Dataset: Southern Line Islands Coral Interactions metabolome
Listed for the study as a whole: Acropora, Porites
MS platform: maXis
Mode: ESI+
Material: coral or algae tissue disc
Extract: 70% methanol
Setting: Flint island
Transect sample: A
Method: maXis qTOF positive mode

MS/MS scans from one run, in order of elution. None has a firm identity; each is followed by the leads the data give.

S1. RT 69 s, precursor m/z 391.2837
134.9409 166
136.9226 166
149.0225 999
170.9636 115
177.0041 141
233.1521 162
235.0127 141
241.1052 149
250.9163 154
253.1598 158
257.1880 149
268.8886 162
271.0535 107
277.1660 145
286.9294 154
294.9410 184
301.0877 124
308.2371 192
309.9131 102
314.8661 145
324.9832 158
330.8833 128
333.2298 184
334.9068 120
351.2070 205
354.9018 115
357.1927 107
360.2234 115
Ion formula probably C24H39O4+. Much of the strong signal is not assigned to this ion.

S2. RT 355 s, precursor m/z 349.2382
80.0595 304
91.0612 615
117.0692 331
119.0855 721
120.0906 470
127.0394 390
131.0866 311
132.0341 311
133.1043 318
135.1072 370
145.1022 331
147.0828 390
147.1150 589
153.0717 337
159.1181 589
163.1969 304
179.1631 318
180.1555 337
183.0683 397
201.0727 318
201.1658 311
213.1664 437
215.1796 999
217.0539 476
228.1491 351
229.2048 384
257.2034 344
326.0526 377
Composition C21H33O4+; not identified further. Much of the strong signal is not assigned to this ion.

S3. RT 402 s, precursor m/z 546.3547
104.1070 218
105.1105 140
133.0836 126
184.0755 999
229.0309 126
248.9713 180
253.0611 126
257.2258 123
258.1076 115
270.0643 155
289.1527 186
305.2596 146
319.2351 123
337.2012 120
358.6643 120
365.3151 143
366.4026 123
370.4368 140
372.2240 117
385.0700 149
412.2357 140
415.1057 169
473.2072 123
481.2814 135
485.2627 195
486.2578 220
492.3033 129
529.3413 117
Ion formula probably C28H53NO7P+.

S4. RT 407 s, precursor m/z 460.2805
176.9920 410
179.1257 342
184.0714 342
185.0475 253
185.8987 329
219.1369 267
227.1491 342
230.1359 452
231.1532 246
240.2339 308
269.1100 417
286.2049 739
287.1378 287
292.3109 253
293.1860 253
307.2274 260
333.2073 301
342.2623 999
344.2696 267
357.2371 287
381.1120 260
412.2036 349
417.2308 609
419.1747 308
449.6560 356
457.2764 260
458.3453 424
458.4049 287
Ion formula probably C21H44NNaO6P+. Another ion of the same compound would help confirm this.

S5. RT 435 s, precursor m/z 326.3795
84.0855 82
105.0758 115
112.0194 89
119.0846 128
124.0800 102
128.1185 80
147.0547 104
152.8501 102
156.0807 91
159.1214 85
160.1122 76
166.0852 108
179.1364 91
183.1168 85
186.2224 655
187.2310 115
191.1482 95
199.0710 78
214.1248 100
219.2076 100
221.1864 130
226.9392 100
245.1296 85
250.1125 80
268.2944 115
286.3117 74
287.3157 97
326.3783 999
[M]+ of C22H48N; a weak lead is Didecyl-dimethylammonium, CCCCCCCCCC[N+](C)(C)CCCCCCCCCC or something close to it.

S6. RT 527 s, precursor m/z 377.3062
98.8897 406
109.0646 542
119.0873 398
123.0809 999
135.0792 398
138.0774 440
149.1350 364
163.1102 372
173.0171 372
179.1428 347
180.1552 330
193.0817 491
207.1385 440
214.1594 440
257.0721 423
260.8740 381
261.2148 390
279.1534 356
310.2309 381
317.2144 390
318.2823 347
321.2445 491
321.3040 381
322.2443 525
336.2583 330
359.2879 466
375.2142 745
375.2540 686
Ion formula probably C24H41O3+. Much of the strong signal is not assigned to this ion.

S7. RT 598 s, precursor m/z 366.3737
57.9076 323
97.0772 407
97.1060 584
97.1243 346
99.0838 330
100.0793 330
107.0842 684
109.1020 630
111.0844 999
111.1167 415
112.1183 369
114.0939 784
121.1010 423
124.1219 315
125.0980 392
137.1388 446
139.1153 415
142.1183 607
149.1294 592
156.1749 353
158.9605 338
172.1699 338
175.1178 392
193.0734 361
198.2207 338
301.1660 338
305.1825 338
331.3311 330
Ion formula probably C24H48NO+. Much of the strong signal is not assigned to this ion.

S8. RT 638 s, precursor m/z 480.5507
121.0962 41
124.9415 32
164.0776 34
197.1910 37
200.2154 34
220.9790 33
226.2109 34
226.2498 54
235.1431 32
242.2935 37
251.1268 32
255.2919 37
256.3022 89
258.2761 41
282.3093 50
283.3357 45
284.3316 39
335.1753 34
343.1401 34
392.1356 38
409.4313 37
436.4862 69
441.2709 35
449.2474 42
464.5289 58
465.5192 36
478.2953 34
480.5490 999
Ion formula probably C33H70N+.

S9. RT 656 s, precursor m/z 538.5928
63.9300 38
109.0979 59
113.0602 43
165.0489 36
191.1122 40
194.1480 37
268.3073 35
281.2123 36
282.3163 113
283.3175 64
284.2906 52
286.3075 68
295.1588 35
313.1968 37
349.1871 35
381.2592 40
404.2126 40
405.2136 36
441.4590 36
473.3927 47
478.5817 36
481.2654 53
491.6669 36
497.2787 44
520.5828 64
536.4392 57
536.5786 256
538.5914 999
Ion formula probably C36H76NO+.

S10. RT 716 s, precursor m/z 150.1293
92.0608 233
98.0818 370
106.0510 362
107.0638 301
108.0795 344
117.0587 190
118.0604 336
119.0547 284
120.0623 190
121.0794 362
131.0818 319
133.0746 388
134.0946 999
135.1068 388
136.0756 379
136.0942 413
Ion formula probably C10H16N+. This scan alone may not settle the call. Much of the strong signal is not assigned to this ion.
